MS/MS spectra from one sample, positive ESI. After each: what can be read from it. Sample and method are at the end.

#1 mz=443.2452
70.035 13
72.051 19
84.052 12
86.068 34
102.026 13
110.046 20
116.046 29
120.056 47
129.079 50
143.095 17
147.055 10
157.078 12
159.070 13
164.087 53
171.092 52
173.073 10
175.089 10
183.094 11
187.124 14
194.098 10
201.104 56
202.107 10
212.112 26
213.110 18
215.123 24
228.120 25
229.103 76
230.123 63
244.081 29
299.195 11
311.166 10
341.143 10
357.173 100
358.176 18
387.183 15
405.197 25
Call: Low-mass fragments fit 120.056 C6H6N3+. It comes off at 156 s.

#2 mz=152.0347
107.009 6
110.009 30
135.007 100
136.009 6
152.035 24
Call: Candidate ion formulas, none certain: C7H6NO3+ (score 0.93, explains 38%). Losses from the precursor: NH3 to 135.007. It comes off at 24 s.

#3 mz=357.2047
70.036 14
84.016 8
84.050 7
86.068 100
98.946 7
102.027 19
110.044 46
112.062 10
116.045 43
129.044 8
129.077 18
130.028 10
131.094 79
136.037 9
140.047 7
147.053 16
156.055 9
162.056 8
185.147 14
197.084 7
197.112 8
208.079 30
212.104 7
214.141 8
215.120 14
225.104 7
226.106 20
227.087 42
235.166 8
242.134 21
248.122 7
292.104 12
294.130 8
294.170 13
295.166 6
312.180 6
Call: Low-mass fragments fit 156.055 C9H6N3+, 129.044 C8H5N2+. It comes off at 61 s.

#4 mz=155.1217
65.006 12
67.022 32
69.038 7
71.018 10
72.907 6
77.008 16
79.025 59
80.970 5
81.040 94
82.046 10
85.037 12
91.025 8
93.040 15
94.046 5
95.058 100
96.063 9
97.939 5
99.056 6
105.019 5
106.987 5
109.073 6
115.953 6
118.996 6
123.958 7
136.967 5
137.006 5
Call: Unknown. It comes off at 203 s.

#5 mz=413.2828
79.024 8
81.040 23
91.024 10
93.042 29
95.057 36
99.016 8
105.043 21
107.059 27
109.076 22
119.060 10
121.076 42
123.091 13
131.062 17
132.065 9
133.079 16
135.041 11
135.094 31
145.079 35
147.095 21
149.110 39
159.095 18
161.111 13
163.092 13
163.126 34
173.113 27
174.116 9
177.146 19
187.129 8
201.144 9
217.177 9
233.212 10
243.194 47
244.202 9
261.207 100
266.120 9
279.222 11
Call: Low-mass fragments fit 132.065 C5H10NO3+, 123.091 C7H11N2+, 121.076 C7H9N2+, 119.060 C7H7N2+, 109.076 C6H9N2+. It comes off at 268 s.

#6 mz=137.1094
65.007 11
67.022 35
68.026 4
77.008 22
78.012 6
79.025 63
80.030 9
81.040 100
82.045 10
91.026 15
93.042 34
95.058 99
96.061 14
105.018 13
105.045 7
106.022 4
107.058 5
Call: No annotation. It comes off at 204 s.

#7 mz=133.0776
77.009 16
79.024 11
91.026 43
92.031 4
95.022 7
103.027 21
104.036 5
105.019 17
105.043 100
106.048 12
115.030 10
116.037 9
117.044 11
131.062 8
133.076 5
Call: Unassigned. It comes off at 201 s.

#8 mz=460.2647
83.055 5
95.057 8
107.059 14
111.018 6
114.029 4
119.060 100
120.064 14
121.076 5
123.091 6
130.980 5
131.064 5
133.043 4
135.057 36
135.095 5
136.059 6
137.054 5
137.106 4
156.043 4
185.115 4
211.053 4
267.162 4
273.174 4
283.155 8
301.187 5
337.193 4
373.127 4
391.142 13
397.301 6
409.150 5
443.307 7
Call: Low-mass fragments fit 123.091 C7H11N2+, 121.076 C7H9N2+, 119.060 C7H7N2+, 111.018 C4H3N2O2+. It comes off at 274 s.

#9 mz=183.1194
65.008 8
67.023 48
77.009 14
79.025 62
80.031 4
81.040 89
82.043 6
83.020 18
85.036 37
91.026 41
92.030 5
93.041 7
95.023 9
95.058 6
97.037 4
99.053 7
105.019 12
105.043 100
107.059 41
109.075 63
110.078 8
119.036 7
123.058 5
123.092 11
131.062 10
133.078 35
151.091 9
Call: No confident match or formula. It comes off at 235 s.

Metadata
Source: Suillus umbonatus
MS platform: impact HD
Study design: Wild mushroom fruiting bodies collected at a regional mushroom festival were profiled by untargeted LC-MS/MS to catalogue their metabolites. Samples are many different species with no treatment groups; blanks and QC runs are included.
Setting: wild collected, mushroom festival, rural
Extract: methanol
Material: mushroom fruiting body tissue
Dataset: Mount Pisgah Mushrooms 2019 Samples
Repository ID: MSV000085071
